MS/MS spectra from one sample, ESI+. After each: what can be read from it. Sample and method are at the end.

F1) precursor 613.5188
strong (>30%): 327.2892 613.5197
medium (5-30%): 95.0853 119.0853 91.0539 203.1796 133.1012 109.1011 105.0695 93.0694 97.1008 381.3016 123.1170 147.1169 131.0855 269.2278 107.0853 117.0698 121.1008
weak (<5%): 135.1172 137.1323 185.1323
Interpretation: Ion formula probably C40H69O4+. Observed at 2859 s.
Peak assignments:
91.0539 C7H7+
93.0694 C7H9+
95.0853 C7H11+
97.1008 C7H13+
105.0695 C8H9+
107.0853 C8H11+
109.1011 C8H13+
117.0698 C9H9+
119.0853 C9H11+
121.1008 C9H13+
123.1170 C9H15+
131.0855 C10H11+
133.1012 C10H13+
135.1172 C10H15+
137.1323 C10H17+
147.1169 C11H15+
185.1323 C14H17+
203.1796 C15H23+
327.2892 C20H39O3+
381.3016 C23H41O4+
613.5197 precursor

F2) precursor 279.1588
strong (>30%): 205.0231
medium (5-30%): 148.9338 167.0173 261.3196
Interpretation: Ion formula probably C16H23O4+. Some main peaks are unassigned, so the spectrum may be mixed. Observed at 2869 s.

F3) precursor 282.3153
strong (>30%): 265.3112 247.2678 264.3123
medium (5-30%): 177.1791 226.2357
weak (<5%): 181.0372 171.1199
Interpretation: Ion formula probably C19H40N+. This scan alone may not settle the call. Some main peaks are unassigned, so the spectrum may be mixed. Observed at 2876 s.

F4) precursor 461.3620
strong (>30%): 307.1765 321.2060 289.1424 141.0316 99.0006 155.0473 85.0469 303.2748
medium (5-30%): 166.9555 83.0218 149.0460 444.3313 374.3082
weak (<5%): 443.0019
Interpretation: Composition C29H49O4+; not identified further. This scan alone may not settle the call. Some main peaks are unassigned, so the spectrum may be mixed. Observed at 2884 s.

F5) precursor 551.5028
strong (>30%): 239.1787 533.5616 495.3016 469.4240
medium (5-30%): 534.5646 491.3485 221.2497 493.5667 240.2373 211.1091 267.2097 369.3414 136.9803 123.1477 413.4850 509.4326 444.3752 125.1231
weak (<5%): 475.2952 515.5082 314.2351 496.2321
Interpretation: Ion formula probably C35H67O4+. Observed at 2885 s.

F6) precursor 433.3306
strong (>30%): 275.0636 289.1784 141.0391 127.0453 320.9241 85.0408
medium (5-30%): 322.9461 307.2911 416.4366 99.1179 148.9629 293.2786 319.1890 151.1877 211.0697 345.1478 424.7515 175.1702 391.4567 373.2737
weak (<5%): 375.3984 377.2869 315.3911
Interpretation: Ion formula probably C27H45O4+. Some main peaks are unassigned, so the spectrum may be mixed. Observed at 2897 s.

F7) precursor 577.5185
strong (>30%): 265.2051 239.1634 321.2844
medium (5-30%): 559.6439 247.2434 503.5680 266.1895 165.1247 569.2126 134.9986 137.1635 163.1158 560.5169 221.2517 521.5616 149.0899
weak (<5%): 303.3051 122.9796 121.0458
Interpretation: Ion formula probably C37H69O4+. Observed at 2900 s.

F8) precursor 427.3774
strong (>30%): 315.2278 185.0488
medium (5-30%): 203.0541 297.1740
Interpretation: Composition C26H51O4+; not identified further. This scan alone may not settle the call. Some main peaks are unassigned, so the spectrum may be mixed. Observed at 2910 s.

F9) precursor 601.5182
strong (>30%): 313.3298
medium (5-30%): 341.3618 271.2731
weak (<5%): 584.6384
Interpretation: Composition C39H69O4+; not identified further. This scan alone may not settle the call. Some main peaks are unassigned, so the spectrum may be mixed. Observed at 2914 s.

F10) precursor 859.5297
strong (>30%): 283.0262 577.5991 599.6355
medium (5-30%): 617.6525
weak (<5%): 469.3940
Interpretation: Ion formula probably C43H81NaO13P+. This scan alone may not settle the call. Observed at 2917 s.

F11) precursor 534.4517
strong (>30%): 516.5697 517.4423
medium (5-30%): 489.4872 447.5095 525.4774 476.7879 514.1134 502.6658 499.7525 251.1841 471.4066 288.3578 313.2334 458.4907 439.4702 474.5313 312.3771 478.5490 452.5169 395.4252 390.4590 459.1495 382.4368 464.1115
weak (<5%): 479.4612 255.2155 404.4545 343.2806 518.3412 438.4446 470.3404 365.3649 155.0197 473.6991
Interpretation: Ion formula probably C33H60NO4+. This scan alone may not settle the call. Some main peaks are unassigned, so the spectrum may be mixed. Observed at 2926 s.

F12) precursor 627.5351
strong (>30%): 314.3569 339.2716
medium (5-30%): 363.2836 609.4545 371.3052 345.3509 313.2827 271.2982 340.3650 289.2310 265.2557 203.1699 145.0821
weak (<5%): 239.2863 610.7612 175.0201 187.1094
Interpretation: Composition C41H71O4+; not identified further. This scan alone may not settle the call. Some main peaks are unassigned, so the spectrum may be mixed. Observed at 2930 s.

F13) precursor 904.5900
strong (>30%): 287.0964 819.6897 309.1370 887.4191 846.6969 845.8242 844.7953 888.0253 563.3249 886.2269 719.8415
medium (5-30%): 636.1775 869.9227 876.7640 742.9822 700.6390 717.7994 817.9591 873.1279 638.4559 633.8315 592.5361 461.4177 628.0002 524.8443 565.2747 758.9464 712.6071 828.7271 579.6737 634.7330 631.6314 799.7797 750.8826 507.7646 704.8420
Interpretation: Ion formula probably C47H87NO13P+. Observed at 2945 s.

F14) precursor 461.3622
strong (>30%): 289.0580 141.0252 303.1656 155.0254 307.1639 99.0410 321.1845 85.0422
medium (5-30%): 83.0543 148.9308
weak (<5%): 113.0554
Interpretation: Composition C29H49O4+; not identified further. This scan alone may not settle the call. Some main peaks are unassigned, so the spectrum may be mixed. Observed at 2948 s.

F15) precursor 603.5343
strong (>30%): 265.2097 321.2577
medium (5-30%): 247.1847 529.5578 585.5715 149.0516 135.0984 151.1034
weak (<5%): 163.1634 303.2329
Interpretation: Ion formula probably C39H71O4+. Observed at 2950 s.

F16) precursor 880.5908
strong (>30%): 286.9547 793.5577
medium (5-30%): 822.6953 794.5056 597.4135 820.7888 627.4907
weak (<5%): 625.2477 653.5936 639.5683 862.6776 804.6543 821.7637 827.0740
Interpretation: Ion formula probably C45H87NO13P+. Some main peaks are unassigned, so the spectrum may be mixed. Observed at 2958 s.

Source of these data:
Species: Homo sapiens
Acquired on: LTQ Orbitrap Velos
Study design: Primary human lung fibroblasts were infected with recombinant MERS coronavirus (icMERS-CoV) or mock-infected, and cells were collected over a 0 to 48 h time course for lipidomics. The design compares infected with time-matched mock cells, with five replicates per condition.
Material: primary lung fibroblasts
Treatment: mock infection (no virus)
Time: 24 h
Method: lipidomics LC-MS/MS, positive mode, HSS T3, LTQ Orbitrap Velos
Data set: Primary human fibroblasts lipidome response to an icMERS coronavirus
